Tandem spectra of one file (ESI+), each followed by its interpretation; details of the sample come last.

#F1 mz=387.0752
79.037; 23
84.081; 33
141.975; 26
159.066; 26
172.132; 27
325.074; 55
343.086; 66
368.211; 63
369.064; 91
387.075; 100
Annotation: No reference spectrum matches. No confident formula. Mass differences fit H2O to 369.064, CO2 to 343.086. Low-mass fragments fit 84.081 C5H10N+. Observed at 3.4 min.

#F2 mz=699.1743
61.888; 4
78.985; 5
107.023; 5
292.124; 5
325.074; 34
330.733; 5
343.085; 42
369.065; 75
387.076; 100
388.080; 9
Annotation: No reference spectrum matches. Candidate ion formulas, none certain: C34H35O14S+, score 0.62. If right, neutral C34H34O14S, [M+H]+. Assuming C34H35O14S+: main product ions: 387.076 C16H19O9S+, 369.065 C16H17O8S+, 343.085 C15H19O7S+, 325.074 C15H17O6S+, 78.985 CH3O2S+. Observed at 3.4 min.

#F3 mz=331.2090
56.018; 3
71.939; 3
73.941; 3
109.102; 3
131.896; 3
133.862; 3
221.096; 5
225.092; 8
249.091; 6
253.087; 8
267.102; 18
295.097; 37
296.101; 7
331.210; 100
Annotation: Composition C15H32NaO6+; not identified further. This ion alone may not settle the call. Observed at 3.4 min.

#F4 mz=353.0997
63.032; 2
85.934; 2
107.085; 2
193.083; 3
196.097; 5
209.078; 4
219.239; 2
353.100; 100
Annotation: Best ion formula, uncertain: C18H18NaO6+. Observed at 3.4 min.

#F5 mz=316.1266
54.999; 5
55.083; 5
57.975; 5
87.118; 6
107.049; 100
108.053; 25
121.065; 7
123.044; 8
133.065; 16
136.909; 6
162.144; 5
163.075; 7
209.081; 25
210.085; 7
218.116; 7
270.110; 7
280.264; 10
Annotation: Best ion formula, uncertain: C18H19O5+. The selected precursor is its M+1 isotope peak. Confidence 0.65. Observed at 3.5 min.

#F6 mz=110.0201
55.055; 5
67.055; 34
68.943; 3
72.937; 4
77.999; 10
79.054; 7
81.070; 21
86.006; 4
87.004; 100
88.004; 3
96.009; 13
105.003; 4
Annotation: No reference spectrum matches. No confident formula. Observed at 3.5 min.

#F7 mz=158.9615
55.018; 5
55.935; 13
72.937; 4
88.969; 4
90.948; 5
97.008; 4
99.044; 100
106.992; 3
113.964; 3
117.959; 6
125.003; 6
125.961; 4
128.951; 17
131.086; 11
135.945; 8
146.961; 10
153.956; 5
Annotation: Reads as inorganic or metal-containing ion. Confidence 0.80. Observed at 3.5 min.

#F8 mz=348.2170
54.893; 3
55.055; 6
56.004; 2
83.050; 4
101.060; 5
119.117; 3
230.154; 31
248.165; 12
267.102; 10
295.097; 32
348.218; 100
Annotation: Best ion formula, uncertain: C20H30NO4+. Confidence 0.89. Observed at 3.5 min.
Ranked candidates for C20H30NO4 [M]+: O=C(O)CCCCCCCC=Cc1cccc[n+]1CCCCC(=O)O (in silico), p=0.13; O=C(O)CCCCCCCC=Cc1ccc[n+](CCCCC(=O)O)c1 (in silico), p=0.04; not listed, p=0.83
Fragment ions: 55.055 = C4H7+; 83.050 = C5H7O+; 101.060 = C5H9O2+; 230.154 = C15H20NO+; 248.165 = C15H22NO2+; 348.218 = C20H30NO4+ (precursor)

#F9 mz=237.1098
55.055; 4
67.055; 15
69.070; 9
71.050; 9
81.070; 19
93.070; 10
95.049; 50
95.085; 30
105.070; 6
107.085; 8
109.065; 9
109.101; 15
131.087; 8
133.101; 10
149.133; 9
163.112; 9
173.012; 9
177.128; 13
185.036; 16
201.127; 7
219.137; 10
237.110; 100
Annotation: Best ion formula, uncertain: C11H18NaO4+. Confidence 0.52. Observed at 3.5 min.
Fragment ions: 55.055 = C4H7+; 67.055 = C5H7+; 69.070 = C5H9+; 71.050 = C4H7O+; 81.070 = C6H9+; 93.070 = C7H9+; 95.049 = C6H7O+; 95.085 = C7H11+; 105.070 = C8H9+; 107.085 = C8H11+; 109.065 = C7H9O+; 109.101 = C8H13+; 131.087 = C10H11+; 133.101 = C10H13+; 163.112 = C11H15O+; 237.110 = C11H18NaO4+ (precursor)

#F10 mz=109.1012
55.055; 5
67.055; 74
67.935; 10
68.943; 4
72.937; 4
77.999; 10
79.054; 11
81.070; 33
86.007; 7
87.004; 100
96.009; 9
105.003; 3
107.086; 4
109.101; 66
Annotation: Composition C8H13+; not identified further. Observed at 3.5 min.

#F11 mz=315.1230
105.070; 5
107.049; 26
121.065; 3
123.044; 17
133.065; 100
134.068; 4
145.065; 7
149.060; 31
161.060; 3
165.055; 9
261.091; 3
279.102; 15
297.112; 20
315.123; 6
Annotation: Tentatively 6-Hydroxyenterolactone, O=C1OCC(Cc2cccc(O)c2)C1Cc1cc(O)ccc1O or a related isomer (C18H18O5, [M+H]+). Class: Furanoid lignans. Confidence 0.52. Observed at 3.5 min.
Ranked candidates for C18H18O5 [M+H]+: 5-Hydroxyenterolactone, O=C1OCC(Cc2cccc(O)c2)C1Cc1cc(O)cc(O)c1, p=0.26; 4'-Hydroxyenterolactone, O=C1OCC(Cc2ccc(O)c(O)c2)C1Cc1cccc(O)c1, p=0.10; 4-Hydroxyenterolactone, O=C1OCC(Cc2cccc(O)c2)C1Cc1ccc(O)c(O)c1, p=0.08; 6'-Hydroxyenterolactone, O=C1OCC(Cc2cc(O)ccc2O)C1Cc1cccc(O)c1, p=0.04; 6-Hydroxyenterolactone, O=C1OCC(Cc2cccc(O)c2)C1Cc1cc(O)ccc1O, p=0.04; not listed, p=0.48
Fragment ions: 105.070 = C8H9+; 107.049 = C7H7O+; 123.044 = C7H7O2+; 133.065 = C9H9O+; 145.065 = C10H9O+; 149.060 = C9H9O2+; 165.055 = C9H9O3+; 279.102 = C18H15O3+; 297.112 = C18H17O4+; 315.123 = C18H19O5+ (precursor)

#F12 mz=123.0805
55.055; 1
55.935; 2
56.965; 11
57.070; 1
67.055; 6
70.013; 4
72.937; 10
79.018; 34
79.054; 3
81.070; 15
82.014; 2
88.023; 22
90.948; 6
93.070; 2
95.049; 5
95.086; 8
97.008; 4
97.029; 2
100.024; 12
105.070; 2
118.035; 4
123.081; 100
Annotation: Ion C8H11O+, likely [M+H]+ of C8H10O; structure open. Observed at 3.6 min.

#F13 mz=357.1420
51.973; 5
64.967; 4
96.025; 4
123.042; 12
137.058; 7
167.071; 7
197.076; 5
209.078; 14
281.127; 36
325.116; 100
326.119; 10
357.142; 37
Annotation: Ion C17H22N2NaO5+, likely [M+Na]+ of C17H22N2O5; structure open. Confidence 0.78. Observed at 3.6 min.
Fragment ions: 123.042 = C5H8NaO2+; 137.058 = C6H10NaO2+; 167.071 = C9H11O3+; 209.078 = C9H14NaO4+; 281.127 = C15H18N2NaO2+; 325.116 = C16H18N2NaO4+; 357.142 = C17H22N2NaO5+ (precursor)

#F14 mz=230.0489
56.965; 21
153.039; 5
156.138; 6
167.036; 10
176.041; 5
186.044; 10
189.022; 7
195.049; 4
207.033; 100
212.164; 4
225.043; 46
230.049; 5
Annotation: Reads as siloxane background ion. Confidence 0.95. Observed at 3.6 min.

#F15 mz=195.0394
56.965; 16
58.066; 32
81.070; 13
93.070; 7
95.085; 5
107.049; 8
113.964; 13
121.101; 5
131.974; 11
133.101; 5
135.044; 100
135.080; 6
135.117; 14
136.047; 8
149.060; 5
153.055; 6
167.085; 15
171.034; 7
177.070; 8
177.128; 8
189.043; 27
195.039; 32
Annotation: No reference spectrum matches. No confident formula. Observed at 3.6 min.

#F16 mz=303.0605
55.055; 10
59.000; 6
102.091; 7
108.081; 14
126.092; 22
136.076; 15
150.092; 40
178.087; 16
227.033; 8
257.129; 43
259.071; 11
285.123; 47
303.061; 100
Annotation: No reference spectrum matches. No confident formula. Mass differences fit CO2 to 259.071. Low-mass fragments fit 136.076 C8H10NO+, 108.081 C7H10N+, 102.091 C5H12NO+. Observed at 3.6 min.

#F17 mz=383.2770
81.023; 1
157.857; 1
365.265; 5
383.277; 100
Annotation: Best ion formula, uncertain: C20H40NaO5+. Observed at 3.6 min.

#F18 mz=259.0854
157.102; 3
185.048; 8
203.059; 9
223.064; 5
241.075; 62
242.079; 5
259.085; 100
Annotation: Reads as metal adduct ion. Confidence 0.90. Observed at 3.7 min.

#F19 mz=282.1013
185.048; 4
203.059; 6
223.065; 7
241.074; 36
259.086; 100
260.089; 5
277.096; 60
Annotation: Reads as metal adduct ion. Confidence 0.75. Observed at 3.7 min.

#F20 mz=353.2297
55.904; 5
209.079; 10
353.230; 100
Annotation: Best ion formula, uncertain: C18H34NaO5+. This scan alone may not settle the call. Confidence 0.82. Observed at 3.7 min.
Fragment ions: 209.079 = C9H14NaO4+; 353.230 = C18H34NaO5+ (precursor)

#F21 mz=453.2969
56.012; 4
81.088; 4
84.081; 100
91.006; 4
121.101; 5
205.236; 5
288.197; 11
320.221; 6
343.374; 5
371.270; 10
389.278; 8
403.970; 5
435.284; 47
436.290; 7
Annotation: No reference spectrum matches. Candidate ion formulas, none certain: C24H41N2O6+, score 0.52. If right, neutral C24H40N2O6, [M+H]+. Assuming C24H41N2O6+: peaks explained: 435.284 C24H39N2O5+, 371.270 C23H35N2O2+, 288.197 C18H26NO2+, 121.101 C9H13+, 84.081 C5H10N+. Observed at 3.7 min.

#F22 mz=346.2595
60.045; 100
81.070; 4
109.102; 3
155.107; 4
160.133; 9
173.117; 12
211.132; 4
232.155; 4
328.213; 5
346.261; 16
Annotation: Best ion formula, uncertain: C18H36NO5+. This scan alone may not settle the call. Confidence 0.75. Observed at 3.8 min.
Fragment ions: 60.045 = C2H6NO+; 160.133 = C8H18NO2+; 173.117 = C9H17O3+; 232.155 = C11H22NO4+; 346.261 = C18H36NO5+ (precursor)

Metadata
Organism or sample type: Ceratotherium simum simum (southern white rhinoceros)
Acquired on: Q Exactive
Run details: latitude and longitude as deposited: 32.88 N, 117.23 W; material: feces; extract: methanol-water (1:1); sex: female; health: healthy; setting: zoo; method: C18 reverse phase, positive ESI, Q Exactive
Project: SD Zoo - Rhino fecal samples 2019
